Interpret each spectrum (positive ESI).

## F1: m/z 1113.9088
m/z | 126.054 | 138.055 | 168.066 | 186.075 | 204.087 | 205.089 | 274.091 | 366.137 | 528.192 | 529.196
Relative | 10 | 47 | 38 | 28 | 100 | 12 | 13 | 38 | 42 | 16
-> Small ions: 168.066 C8H10NO3+, 138.055 C7H8NO2+. Formula: undetermined. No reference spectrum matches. Retention 0.2 min.

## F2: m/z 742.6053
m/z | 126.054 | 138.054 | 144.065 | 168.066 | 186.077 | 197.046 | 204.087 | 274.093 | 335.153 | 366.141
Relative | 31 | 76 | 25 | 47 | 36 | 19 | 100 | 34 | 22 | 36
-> Small ions: 168.066 C8H10NO3+, 144.065 C6H10NO3+. Formula: undetermined. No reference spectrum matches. Retention 0.2 min.

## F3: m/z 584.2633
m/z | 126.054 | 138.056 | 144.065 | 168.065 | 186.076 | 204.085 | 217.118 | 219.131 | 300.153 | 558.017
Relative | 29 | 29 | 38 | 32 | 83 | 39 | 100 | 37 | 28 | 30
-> C23H42N3O14+; most likely C23H41N3O14 as [M+H]+. No structure assigned. This scan alone may not settle the call. Confidence 0.89. Retention 0.6 min.
Assigned peaks: 126.054 C6H8NO2+ | 144.065 C6H10NO3+ | 168.065 C8H10NO3+ | 186.076 C8H12NO4+ | 217.118 C9H17N2O4+ | 300.153 C13H22N3O5+

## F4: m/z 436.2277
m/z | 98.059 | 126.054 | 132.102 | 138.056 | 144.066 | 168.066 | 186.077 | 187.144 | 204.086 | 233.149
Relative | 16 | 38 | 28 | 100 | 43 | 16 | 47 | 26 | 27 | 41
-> C18H34N3O9+; most likely C18H33N3O9 as [M+H]+. No structure assigned. Likely class: Organooxygen compounds. This scan alone may not settle the call. Confidence 0.85. Retention 0.9 min.
Assigned peaks: 98.059 C5H8NO+ | 126.054 C6H8NO2+ | 132.102 C6H14NO2+ | 138.056 C7H8NO2+ | 144.066 C6H10NO3+ | 168.066 C8H10NO3+ | 186.077 C11H10N2O+• | 187.144 C9H19N2O2+ | 204.086 C8H14NO5+ | 233.149 C10H21N2O4+
Candidates for C18H33N3O9 [M+H]+, with the chance of each: CC(=O)NC1C(OC(C)C(N)C(=O)NC(CC(C)C)C(=O)O)OC(CO)C(O)C1O (in silico), p=8% | CCC(C)C(NC(=O)C(N)C(C)OC1OC(CO)C(O)C(O)C1NC(C)=O)C(=O)O (in silico), p=5% | something else, p=87%

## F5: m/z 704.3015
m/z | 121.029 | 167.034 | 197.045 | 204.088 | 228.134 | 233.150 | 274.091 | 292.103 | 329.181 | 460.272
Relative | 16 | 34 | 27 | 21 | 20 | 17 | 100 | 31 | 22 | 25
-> Formula: undetermined. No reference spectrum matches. Retention 1.8 min.

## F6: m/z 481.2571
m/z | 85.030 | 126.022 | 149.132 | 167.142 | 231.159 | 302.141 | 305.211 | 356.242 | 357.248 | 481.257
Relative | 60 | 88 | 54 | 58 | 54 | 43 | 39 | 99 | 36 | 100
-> C21H41N2O8S+; most likely C21H40N2O8S as [M+H]+. No structure assigned. Likely class: Fatty Acyls. This scan alone may not settle the call. Confidence 0.87. Retention 2.0 min.
Assigned peaks: 126.022 C2H8NO3S+ | 149.132 C11H17+ | 167.142 C11H19O+ | 231.159 C12H23O4+ | 302.141 C14H24NO4S+ (loss of C7H17NO4) | 305.211 C19H29O3+ (loss of C2H12N2O5S) | 356.242 C19H34NO5+ (loss of C2H7NO3S) | 481.257 C21H41N2O8S+ precursor
Candidates for C21H40N2O8S [M+H]+, with the chance of each: C[N+](C)(C)CC(CC(=O)[O-])OC(=O)CCCCCCCCCCC(=O)NCCS(=O)(=O)O (in silico), p=18% | something else, p=82%

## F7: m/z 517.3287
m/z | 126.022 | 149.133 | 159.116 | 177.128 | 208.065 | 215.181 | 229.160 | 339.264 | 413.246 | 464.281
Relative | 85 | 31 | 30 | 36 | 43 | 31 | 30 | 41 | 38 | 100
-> [M+NH4]+ of C26H45NO6S; probably Taurochenodeoxycholic acid, CC(CCC(=O)NCCS(=O)(=O)O)C1CCC2C3C(O)CC4CC(O)CCC4(C)C3CCC12C or a near isomer. Likely class: Steroids and steroid derivatives. Confidence 0.89. Retention 2.4 min.
Assigned peaks: 126.022 C2H8NO3S+ | 149.133 C11H17+ | 159.116 C12H15+ | 177.128 C12H17O+ | 208.065 C7H14NO4S+ | 215.181 C13H27S+ | 339.264 C19H35N2O3+ (loss of C7H14O3S) | 413.246 C21H37N2O4S+ (loss of C5H12O2) | 464.281 C26H42NO4S+ (loss of 2 H2O + NH3)
Candidates for C26H45NO6S [M+NH4]+, with the chance of each: Taurodeoxycholic acid, CC(CCC(=O)NCCS(=O)(=O)O)C1CCC2C3CCC4CC(O)CCC4(C)C3CC(O)C12C, p=30% | Taurochenodeoxycholic acid, CC(CCC(=O)NCCS(=O)(=O)O)C1CCC2C3C(O)CC4CC(O)CCC4(C)C3CCC12C, p=10% | CC(CCC(=O)NCCS(=O)(=O)O)C1CCC2C1C(C)CC1C2C(O)CC2CC(O)CCC21C, p=6% | something else, p=54%

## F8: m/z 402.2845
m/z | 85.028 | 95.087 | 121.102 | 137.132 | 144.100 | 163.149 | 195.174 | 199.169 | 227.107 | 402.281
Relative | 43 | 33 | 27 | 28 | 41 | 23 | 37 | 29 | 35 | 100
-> Small ions: 163.149 C12H19+, 137.132 C10H17+, 121.102 C9H13+, 85.028 C4H5O2+. Formula: undetermined. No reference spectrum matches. Retention 2.4 min.

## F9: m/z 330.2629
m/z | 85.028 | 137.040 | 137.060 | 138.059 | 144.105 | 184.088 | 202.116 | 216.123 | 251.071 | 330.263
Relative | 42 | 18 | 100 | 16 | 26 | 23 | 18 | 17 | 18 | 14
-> Ion formula probably C18H36NO4+. Much of the strong signal is not assigned to this ion. Retention 2.7 min.

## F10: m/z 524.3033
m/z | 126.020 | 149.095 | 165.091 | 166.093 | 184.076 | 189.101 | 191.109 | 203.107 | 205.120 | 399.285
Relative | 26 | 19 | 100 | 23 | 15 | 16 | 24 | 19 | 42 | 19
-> Formula: undetermined. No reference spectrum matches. Retention 2.9 min.

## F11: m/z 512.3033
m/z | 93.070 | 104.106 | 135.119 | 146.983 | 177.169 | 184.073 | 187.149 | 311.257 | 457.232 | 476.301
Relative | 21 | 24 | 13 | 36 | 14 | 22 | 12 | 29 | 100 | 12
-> Ion formula probably C27H46NO6S+. Much of the strong signal is not assigned to this ion. Retention 3.2 min.

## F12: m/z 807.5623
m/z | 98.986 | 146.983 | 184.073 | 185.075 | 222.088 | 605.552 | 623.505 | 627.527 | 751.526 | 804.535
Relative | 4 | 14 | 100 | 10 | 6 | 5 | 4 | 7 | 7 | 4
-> Ion formula probably C45H80N2O8P+. Likely class: Glycerophospholipids. Confidence 0.76. Retention 5.3 min.
Assigned peaks: 184.073 C5H15NO4P+ | 222.088 C8H17NO4P+ | 751.526 C43H76O8P+ (loss of C2H4N2)

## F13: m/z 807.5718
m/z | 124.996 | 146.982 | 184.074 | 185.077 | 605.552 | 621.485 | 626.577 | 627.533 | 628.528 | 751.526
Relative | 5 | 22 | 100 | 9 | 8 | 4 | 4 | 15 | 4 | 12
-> Probably PC 38:6, C46H80NO8P, as [M+H]+. The selected precursor is its M+1 isotope peak. Confidence 0.77. Retention 5.6 min.

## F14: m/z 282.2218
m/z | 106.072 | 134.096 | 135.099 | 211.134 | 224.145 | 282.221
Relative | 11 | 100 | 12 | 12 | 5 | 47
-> C20H28N+; most likely C20H27N as [M+H]+. No structure assigned. Confidence 0.90. Retention 6.0 min.
Assigned peaks: 134.096 C9H12N+ (loss of C11H16) | 211.134 C15H17N+• | 224.145 C16H18N+ (loss of C4H10) | 282.221 C20H28N+ precursor
Candidates for C20H27N [M+H]+, with the chance of each: DBDPA, CC(C)(C)c1ccc(Nc2ccc(C(C)(C)C)cc2)cc1, p=11% | something else, p=89%

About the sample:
Sample origin: Mus musculus
Mass spectrometer: impact
Sample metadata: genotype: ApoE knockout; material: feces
Data set: ApoE-Knockout Mice Hypoxia Antibiotics
